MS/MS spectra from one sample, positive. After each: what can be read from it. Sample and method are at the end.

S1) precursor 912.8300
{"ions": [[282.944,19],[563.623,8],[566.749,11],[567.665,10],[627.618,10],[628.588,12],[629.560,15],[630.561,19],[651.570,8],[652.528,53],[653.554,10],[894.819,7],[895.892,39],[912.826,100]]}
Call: Tentative composition C59H110NO5+. A better scan would help confirm this. RT 70.6 min.

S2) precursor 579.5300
{"ions": [[123.071,12],[125.052,4],[137.065,13],[151.109,9],[165.115,8],[221.174,9,"C11H25O4+"],[239.180,100,"C18H23+"],[240.183,8],[249.219,13,"C17H29O+"],[265.245,15],[266.220,18],[267.229,67,"C17H31O2+"],[313.237,4],[323.329,4,"C22H43O+"]]}
Call: Tentative composition C37H71O4+. RT 70.6 min.

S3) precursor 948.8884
{"ions": [[313.250,15,"C22H33O+"],[603.644,44,"C42H83O+"],[617.681,39],[618.596,100],[625.536,18,"C38H73O6+"],[639.534,22],[649.594,30],[653.529,42],[665.591,20],[666.667,58,"C43H88NO3+"],[667.589,63,"C41H79O6+"],[681.608,16],[930.902,31],[931.783,66]]}
Call: Tentative composition C60H118NO6+. Estimated probability 0.84. RT 70.6 min.

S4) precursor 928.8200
{"ions": [[269.277,4],[287.172,10],[341.316,4,"C25H41+"],[579.636,4],[607.593,100,"C40H79O3+"],[627.565,43,"C42H75O3+"],[629.669,6],[655.681,3],[910.915,4],[911.841,63]]}
Call: Tentative composition C59H110NO6+. RT 70.7 min.

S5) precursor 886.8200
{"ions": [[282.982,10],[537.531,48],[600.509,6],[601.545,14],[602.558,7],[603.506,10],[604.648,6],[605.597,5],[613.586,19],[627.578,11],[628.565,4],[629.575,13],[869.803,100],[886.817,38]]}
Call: Tentative composition C57H108NO5+. A better scan would help confirm this. RT 70.7 min.

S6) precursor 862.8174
{"ions": [[236.007,5],[535.460,5],[563.576,85,"C38H75O2+"],[577.566,26],[578.587,12,"C38H76NO2+"],[579.645,5,"C40H83O+"],[580.635,8,"C39H82NO+"],[589.564,100],[590.651,4,"C41H84N+"],[591.640,6,"C41H83O+"],[605.716,6],[606.676,13],[844.907,5],[845.817,74]]}
Call: Tentative composition C55H108NO5+. A better scan would help confirm this. Estimated probability 0.71. RT 70.8 min.

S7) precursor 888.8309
{"ions": [[282.971,7],[538.577,5],[589.586,100,"C40H77O2+"],[603.593,18],[604.602,4],[605.569,4],[606.613,6,"C40H80NO2+"],[615.667,7],[617.651,6,"C43H85O+"],[628.558,9],[632.671,4],[870.925,5],[871.838,69],[888.818,9]]}
Call: Tentative composition C57H110NO5+. A better scan would help confirm this. Estimated probability 0.80. RT 70.8 min.

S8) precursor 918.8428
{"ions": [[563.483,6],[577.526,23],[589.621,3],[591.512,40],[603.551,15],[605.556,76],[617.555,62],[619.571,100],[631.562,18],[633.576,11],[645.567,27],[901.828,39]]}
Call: Composition C58H112NO6+; not identified further. RT 70.8 min.

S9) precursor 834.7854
{"ions": [[184.032,15],[240.213,20],[474.413,4,"C27H56NO5+"],[535.547,5,"C36H71O2+"],[549.565,10],[551.547,17],[561.590,10,"C39H77O+"],[563.515,12],[577.540,100],[649.538,7],[747.544,6],[776.695,13],[816.666,5],[817.791,7]]}
Call: Tentative composition C53H104NO5+. Estimated probability 0.58. RT 70.9 min.

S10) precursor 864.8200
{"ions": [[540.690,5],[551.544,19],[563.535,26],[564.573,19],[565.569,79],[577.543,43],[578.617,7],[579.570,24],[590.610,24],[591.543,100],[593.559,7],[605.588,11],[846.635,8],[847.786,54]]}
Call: Tentative composition C55H108NO5+. What was isolated is the M+2 isotope of that ion. RT 70.9 min.

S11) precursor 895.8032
{"ions": [[313.217,14,"C21H29O2+"],[369.240,4],[565.567,100,"C41H73+"],[611.558,24,"C38H75O5+"],[625.548,9,"C42H73O3+"],[627.549,8],[639.576,28],[653.586,9,"C44H77O3+"],[655.554,8],[877.818,6]]}
Call: Likely formula C59H106O5 ([M+H]+, ion C59H107O5+). Likely class: Glycerolipids. A better scan would help confirm this. Estimated probability 0.87. RT 71.0 min.

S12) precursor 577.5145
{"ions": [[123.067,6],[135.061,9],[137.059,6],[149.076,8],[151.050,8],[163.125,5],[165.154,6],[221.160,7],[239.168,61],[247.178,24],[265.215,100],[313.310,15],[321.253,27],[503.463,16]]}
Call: Composition C37H69O4+; not identified further. A better scan would help confirm this. RT 71.1 min.

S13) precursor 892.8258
{"ions": [[551.521,10],[563.522,4],[565.546,18],[577.552,16,"C38H73O3+"],[579.541,43],[591.560,100],[593.586,45,"C39H77O3+"],[605.576,62],[607.606,4],[619.588,65],[633.615,4,"C42H81O3+"],[875.826,14],[892.835,7,"precursor"]]}
Call: Tentative composition C56H110NO6+. A better scan would help confirm this. Estimated probability 0.72. RT 71.1 min.

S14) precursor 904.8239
{"ions": [[575.607,3],[577.520,19,"C37H69O4+"],[579.544,12],[603.534,73,"C39H71O4+"],[604.523,5,"C38H70NO4+"],[605.562,100],[607.542,14],[631.592,20,"C42H79O3+"],[887.805,21,"C57H107O6+ loss of NH3"]]}
Call: Tentative composition C57H110NO6+. Estimated probability 0.87. RT 71.1 min.

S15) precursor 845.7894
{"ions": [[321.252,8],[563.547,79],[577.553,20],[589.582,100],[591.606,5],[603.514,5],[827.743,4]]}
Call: Tentative composition C55H105O5+. RT 71.1 min.

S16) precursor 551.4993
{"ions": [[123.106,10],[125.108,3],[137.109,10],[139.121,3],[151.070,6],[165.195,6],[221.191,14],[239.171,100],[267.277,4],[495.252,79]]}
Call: Tentative composition C35H67O4+. A better scan would help confirm this. RT 71.2 min.

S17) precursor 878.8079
{"ions": [[551.522,9],[577.560,95],[578.551,9,"C37H72NO3+"],[579.559,100],[605.569,77],[606.325,3],[607.592,4],[861.811,12]]}
Call: Tentative composition C55H108NO6+. Estimated probability 0.77. RT 71.3 min.

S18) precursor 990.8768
{"ions": [[311.241,6],[623.587,10,"C40H79O4+"],[624.491,13,"C40H66NO4+"],[625.486,7,"C40H65O5+"],[645.678,100],[691.683,9],[692.650,8,"C44H86NO4+"],[705.622,9],[707.513,6],[709.682,7,"C49H89O2+"],[719.857,8],[956.025,9],[973.253,10],[973.947,85]]}
Call: Tentative composition C65H116NO5+. Another ion of the same compound would help confirm this. Estimated probability 0.57. RT 71.5 min.

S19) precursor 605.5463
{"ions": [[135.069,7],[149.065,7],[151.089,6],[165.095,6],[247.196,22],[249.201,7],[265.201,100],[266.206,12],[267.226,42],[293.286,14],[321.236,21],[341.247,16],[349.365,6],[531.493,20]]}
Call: Tentative composition C39H73O4+. A better scan would help confirm this. RT 71.5 min.

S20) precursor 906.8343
{"ions": [[523.481,9],[551.514,26],[577.528,13],[579.541,35],[605.569,100],[606.582,3],[607.578,29],[633.580,78,"C41H77O4+"],[634.226,3],[661.624,10],[889.808,17]]}
Call: Tentative composition C57H112NO6+. A better scan would help confirm this. Estimated probability 0.79. RT 71.6 min.

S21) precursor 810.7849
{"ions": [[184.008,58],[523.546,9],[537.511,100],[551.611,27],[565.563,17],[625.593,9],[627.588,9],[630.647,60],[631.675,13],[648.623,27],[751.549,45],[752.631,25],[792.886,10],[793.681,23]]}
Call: Tentative composition C51H104NO5+. A better scan would help confirm this. RT 71.7 min.

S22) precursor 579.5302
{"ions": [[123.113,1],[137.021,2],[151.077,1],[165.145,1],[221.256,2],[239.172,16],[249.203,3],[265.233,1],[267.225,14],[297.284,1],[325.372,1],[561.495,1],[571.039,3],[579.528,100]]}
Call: Tentative composition C37H71O4+. A better scan would help confirm this. RT 71.8 min.

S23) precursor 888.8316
{"ions": [[282.935,27],[537.491,11,"C34H65O4+"],[565.577,27],[589.605,33],[603.537,100,"C39H71O4+"],[605.439,31],[606.586,16,"C39H76NO3+"],[615.574,34,"C41H75O3+"],[617.603,7],[628.603,32,"C42H78NO2+"],[631.642,34,"C43H83O2+"],[853.797,12,"C57H105O4+ loss of H2O + NH3"],[870.629,8],[871.842,75]]}
Call: Tentative composition C57H110NO5+. Estimated probability 0.81. RT 71.9 min.

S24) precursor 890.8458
{"ions": [[563.548,37],[577.564,23],[589.468,10],[591.519,100],[603.516,12],[605.538,13],[606.611,11,"C40H80NO2+"],[608.650,9],[617.578,73,"C41H77O3+"],[619.647,7],[634.743,6],[645.593,12],[872.827,6],[873.849,86]]}
Call: Tentative composition C57H112NO5+. A better scan would help confirm this. Estimated probability 0.74. RT 72.0 min.

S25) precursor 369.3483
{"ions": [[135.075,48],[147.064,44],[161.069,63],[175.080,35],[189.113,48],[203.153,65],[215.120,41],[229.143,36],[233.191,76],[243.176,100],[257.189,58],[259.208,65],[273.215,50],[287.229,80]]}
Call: Tentative composition C27H45+. A better scan would help confirm this. Some main peaks are unassigned, so the spectrum may be mixed. RT 72.1 min.

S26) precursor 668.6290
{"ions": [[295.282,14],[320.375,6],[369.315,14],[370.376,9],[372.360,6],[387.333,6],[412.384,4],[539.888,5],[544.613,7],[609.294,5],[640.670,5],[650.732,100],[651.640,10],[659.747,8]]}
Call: Tentative composition C45H82NO2+. A better scan would help confirm this. Some main peaks are unassigned, so the spectrum may be mixed. RT 72.2 min.

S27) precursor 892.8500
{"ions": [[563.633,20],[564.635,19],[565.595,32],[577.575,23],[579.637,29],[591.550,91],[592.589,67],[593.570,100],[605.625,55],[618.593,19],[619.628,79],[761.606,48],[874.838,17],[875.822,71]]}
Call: Precursor loses NH3 to 875.822, H2O to 874.838. No formula scored well. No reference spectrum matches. RT 72.2 min.

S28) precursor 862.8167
{"ions": [[236.060,10],[563.578,100,"C38H75O2+"],[565.652,8],[575.490,10],[577.550,56,"C38H73O3+"],[578.565,5],[589.573,44],[591.617,15],[603.625,7],[605.675,13],[649.570,5,"C41H77O5+"],[747.641,13],[844.672,10],[845.678,20]]}
Call: Tentative composition C55H108NO5+. A better scan would help confirm this. Estimated probability 0.72. RT 72.2 min.

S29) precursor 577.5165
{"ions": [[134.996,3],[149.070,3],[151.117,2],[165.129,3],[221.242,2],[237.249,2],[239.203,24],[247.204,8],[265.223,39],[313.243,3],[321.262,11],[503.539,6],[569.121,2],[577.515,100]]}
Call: Tentative composition C37H69O4+. A better scan would help confirm this. RT 72.3 min.

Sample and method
Species: Homo sapiens
Mass spectrometer: LTQ Orbitrap Velos
Preparation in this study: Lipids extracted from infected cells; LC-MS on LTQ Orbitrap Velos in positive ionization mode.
Sample: strain: 2B4; method: lipidomics, positive ionization, LTQ Orbitrap Velos; material: cells; treatment: icSARS-CoV delta ORF6 mutant infection; time: 72 h post-infection; dose: MOI 5
Data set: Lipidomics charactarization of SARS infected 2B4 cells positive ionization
